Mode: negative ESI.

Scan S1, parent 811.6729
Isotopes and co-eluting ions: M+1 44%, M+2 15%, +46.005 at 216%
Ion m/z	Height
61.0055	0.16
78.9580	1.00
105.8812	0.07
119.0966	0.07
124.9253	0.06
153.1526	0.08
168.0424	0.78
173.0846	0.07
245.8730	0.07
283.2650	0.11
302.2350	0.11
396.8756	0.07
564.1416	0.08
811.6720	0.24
Best ion formula, uncertain: C47H92N2O6P-. tR 12.1 min.

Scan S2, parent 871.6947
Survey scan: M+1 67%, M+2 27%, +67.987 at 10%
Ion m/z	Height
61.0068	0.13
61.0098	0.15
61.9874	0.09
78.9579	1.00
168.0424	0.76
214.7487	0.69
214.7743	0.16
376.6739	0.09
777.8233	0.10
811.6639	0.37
Best ion formula, uncertain: C49H96N2O8P-. A better scan would help confirm this. tR 12.0 min.

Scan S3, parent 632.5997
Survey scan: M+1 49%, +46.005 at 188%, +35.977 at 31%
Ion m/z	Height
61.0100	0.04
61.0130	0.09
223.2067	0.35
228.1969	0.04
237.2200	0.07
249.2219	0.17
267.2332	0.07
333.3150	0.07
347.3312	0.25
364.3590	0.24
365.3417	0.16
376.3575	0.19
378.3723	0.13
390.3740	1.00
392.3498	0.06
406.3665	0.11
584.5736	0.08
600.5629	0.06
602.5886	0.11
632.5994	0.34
Tentative formulas, best first: C41H78NO3- (40% of fragment height). The first would be C41H79NO3 as [M-H]-. Assuming C41H78NO3-: assigned ions: 602.5886 C40H76NO2-, 390.3740 C26H48NO-, 364.3590 C24H46NO-, 267.2332 C17H31O2-, 228.1969 C13H26NO2-, 223.2067 C15H27O-. tR 12.1 min.

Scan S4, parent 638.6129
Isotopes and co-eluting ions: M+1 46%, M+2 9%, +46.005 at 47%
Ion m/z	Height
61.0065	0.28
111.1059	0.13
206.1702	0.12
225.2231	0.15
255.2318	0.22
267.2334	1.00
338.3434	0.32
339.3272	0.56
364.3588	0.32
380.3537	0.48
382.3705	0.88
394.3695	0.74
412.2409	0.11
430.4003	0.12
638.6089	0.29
Best ion formula, uncertain: C40H80NO4-. Another ion of the same compound would help confirm this. Estimated probability 0.66. tR 12.1 min.
Peak formulas, by exact mass: 225.2231 = C15H29O- | 267.2334 = C17H31O2- | 338.3434 = C22H44NO- | 339.3272 = C22H43O2- | 364.3588 = C24H46NO- | 380.3537 = C24H46NO2- | 382.3705 = C24H48NO2- | 394.3695 = C25H48NO2- | 638.6089 = C40H80NO4- precursor

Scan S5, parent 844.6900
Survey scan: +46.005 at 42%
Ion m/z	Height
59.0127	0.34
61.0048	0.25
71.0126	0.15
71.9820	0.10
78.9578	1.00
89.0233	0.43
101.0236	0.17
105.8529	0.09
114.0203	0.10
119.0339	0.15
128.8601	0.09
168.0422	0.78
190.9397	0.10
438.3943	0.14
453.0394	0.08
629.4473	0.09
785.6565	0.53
Best ion formula, uncertain: C48H94NO10-. tR 12.1 min.

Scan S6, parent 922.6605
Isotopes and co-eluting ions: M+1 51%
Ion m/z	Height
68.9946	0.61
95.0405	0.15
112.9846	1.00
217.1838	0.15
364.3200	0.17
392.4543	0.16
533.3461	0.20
Best ion formula, uncertain: C50H91F3NO10-. Another ion of the same compound would help confirm this. tR 11.9 min.

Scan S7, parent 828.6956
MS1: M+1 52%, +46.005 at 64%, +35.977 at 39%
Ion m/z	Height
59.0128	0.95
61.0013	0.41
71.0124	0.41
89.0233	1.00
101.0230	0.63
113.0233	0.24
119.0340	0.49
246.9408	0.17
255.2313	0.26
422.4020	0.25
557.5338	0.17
Best ion formula, uncertain: C48H94NO9-. Another ion of the same compound would help confirm this. tR 12.2 min.

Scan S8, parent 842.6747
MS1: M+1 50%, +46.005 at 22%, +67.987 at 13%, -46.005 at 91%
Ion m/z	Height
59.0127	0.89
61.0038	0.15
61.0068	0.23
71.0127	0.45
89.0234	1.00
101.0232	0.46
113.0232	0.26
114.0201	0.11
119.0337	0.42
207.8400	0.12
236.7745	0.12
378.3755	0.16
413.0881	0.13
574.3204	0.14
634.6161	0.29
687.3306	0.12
Best ion formula, uncertain: C48H92NO10-. A better scan would help confirm this. tR 12.2 min.

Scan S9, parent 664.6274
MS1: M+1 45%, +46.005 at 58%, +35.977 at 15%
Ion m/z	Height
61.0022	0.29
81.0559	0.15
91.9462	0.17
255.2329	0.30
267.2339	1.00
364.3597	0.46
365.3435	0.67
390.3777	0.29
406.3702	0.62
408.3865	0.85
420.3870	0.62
Tentatively the lipid Cer 42:1;O3 (C42H83NO4, [M-H]-). Estimated probability 0.58. tR 12.0 min.
Peak formulas, by exact mass: 255.2329 = C16H31O2- | 267.2339 = C17H31O2- | 364.3597 = C24H46NO- | 365.3435 = C24H45O2- | 406.3702 = C26H48NO2- | 408.3865 = C26H50NO2- | 420.3870 = C27H50NO2-

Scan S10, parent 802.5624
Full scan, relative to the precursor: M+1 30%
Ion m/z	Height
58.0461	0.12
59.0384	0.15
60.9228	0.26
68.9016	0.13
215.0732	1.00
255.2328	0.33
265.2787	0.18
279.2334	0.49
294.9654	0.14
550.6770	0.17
Tentatively the lipid PC 34:2 (C42H80NO8P, [M+HCOO]-). Estimated probability 0.54. tR 12.2 min.
Peak formulas, by exact mass: 215.0732 = C13H11O3- | 255.2328 = C16H31O2- | 279.2334 = C18H31O2-

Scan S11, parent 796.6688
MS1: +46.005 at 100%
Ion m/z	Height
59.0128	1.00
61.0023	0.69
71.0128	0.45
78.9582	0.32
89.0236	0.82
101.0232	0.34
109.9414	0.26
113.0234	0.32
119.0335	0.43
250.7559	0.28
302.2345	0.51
Best ion formula, uncertain: C47H90NO8-. Another ion of the same compound would help confirm this. tR 12.1 min.

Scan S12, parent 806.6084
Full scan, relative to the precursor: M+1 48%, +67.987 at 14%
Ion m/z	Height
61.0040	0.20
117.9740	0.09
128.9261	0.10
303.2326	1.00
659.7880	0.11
Probably PE O-42:5, C47H86NO7P, as [M-H]-. Estimated probability 0.81. tR 12.2 min.
Peak formulas, by exact mass: 303.2326 = C20H31O2-

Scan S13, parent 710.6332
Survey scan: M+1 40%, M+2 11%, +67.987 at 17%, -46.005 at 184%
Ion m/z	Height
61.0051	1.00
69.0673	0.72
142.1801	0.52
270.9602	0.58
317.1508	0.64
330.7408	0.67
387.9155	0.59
Ion formula C43H84NO6-; adduct and structure open. Another ion of the same compound would help confirm this. Much of the strong signal is not assigned to this ion. tR 12.0 min.

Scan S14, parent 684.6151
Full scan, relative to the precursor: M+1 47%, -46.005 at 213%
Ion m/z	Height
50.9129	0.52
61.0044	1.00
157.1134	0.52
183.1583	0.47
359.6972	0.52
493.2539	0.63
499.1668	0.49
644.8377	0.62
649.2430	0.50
Best ion formula, uncertain: C41H82NO6-. A better scan would help confirm this. Much of the strong signal is not assigned to this ion. tR 12.1 min.

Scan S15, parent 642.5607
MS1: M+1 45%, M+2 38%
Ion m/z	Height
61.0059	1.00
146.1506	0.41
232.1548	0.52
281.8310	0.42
Ion formula C39H77ClNO3-; adduct and structure open. Another ion of the same compound would help confirm this. Much of the strong signal is not assigned to this ion. tR 12.2 min.

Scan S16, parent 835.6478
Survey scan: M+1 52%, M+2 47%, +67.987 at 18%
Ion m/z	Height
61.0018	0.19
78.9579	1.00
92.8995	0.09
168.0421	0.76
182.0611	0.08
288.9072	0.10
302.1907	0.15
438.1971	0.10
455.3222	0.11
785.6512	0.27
Best ion formula, uncertain: C46H93ClN2O6P-. tR 12.1 min.

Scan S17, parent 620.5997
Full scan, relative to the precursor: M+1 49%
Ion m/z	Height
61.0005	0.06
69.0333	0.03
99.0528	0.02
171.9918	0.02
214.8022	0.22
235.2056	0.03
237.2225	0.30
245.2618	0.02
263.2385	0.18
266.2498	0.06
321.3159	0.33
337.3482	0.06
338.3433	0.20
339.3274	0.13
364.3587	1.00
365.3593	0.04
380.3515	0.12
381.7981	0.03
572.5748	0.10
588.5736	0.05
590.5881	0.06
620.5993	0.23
Tentatively the lipid Cer 40:1;O2 (C40H79NO3, [M-H]-). Estimated probability 0.62. tR 12.0 min.
Peak formulas, by exact mass: 237.2225 = C16H29O- | 263.2385 = C18H31O- | 266.2498 = C17H32NO- | 337.3482 = C23H45O- | 338.3433 = C22H44NO- | 339.3274 = C22H43O2- | 364.3587 = C24H46NO- | 588.5736 = C39H74NO2- (loss of CH4O) | 590.5881 = C39H76NO2- (loss of CH2O) | 620.5993 = C40H78NO3- precursor

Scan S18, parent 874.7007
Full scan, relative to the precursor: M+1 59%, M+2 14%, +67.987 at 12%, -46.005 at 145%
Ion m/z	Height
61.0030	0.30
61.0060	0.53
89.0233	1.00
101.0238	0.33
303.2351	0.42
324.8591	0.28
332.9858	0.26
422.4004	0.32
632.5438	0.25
Best ion formula, uncertain: C49H96NO11-. tR 12.2 min.

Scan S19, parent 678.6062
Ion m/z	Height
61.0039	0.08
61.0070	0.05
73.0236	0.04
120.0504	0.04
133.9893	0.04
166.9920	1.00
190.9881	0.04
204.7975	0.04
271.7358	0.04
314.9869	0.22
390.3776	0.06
Best ion formula, uncertain: C42H80NO5-. Another ion of the same compound would help confirm this. Much of the strong signal is not assigned to this ion. The spectrum may be mixed. tR 12.0 min.

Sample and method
Organism: Mus musculus
Instrument: Thermo Q Exactive HF-X Orbitrap
Method: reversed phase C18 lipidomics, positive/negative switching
Genotype: wild type
Extract: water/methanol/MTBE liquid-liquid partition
Strain: C57BL/6J
Material: liver
Sample: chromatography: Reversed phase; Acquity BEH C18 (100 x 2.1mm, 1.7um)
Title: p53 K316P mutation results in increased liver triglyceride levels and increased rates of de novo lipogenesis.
